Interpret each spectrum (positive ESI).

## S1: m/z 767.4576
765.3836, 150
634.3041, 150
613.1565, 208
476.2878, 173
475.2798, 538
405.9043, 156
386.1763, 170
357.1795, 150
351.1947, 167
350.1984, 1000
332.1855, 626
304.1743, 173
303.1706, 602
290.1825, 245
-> Formula: undetermined. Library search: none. Retention time: 4.4 min.

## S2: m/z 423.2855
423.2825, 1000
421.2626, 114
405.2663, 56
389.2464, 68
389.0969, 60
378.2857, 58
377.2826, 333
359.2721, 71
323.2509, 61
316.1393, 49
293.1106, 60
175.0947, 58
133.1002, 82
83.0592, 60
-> Ion formula probably C23H39N2O5+. Retention time: 4.6 min.

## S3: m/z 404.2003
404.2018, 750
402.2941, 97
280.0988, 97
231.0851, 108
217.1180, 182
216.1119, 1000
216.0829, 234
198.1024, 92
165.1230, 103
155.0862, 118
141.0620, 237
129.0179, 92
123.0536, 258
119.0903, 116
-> By mass alone: 165.1230 C6H17N2O3+. Formula: undetermined. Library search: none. Retention time: 4.8 min.

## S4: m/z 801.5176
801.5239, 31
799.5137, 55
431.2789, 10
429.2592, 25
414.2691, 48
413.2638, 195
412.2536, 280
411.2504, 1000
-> Ion formula probably C48H72NaO8+. The selected precursor is its M+2 isotope peak. Confidence 0.82. Retention time: 5.0 min.

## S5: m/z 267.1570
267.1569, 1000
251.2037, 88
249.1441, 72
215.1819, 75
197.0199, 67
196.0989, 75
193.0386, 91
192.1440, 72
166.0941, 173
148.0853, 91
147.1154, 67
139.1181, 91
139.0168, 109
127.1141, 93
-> The ion is C13H24NaO4+. Another ion of the same compound would help confirm this. Retention time: 5.5 min.

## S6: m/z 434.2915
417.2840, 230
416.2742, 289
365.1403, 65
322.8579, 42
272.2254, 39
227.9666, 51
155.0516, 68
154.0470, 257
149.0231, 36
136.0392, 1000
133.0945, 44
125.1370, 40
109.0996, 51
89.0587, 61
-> Ion formula probably C25H40NO5+. Confidence 0.59. Retention time: 7.0 min.
Chance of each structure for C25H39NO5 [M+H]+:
- 3-Nitrobenzyl 3-oxooctadecanoate, CCCCCCCCCCCCCCCC(=O)CC(=O)OCc1cccc([N+](=O)[O-])c1 (0.20)
- Flavichalasine F, COC1CC(=O)C23C(=O)NC(CC(C)C)C2C(C)C(C)=CC3C=C(C)CCC(O)C1O (0.03)
- not listed (0.77)

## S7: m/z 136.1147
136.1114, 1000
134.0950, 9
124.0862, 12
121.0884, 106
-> Ion formula probably C9H14N+. Confidence 0.89. Retention time: 8.6 min.

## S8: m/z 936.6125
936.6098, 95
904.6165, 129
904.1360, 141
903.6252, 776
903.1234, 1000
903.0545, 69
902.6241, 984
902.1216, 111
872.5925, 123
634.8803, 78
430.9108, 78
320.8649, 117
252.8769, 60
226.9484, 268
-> Losses from the precursor: H2S to 902.6241, CH2O2 + H2O to 872.5925. Formula: undetermined. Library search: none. Retention time: 9.4 min.

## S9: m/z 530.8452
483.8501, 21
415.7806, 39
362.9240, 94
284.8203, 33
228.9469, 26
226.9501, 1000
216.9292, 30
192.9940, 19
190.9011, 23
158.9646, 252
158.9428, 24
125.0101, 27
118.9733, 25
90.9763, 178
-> Reads as inorganic or metal-containing ion. Confidence 0.80. Retention time: 9.4 min.

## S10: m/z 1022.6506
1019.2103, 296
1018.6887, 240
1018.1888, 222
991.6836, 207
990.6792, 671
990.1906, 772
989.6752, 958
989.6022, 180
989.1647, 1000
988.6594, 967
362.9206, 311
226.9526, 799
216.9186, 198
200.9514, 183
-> Losses from the precursor: H2S to 988.6594. Formula: undetermined. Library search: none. Retention time: 10.0 min.

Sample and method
Organism: Homo sapiens
Instrument: maXis
Material: feces
Study: Danone fermentation study
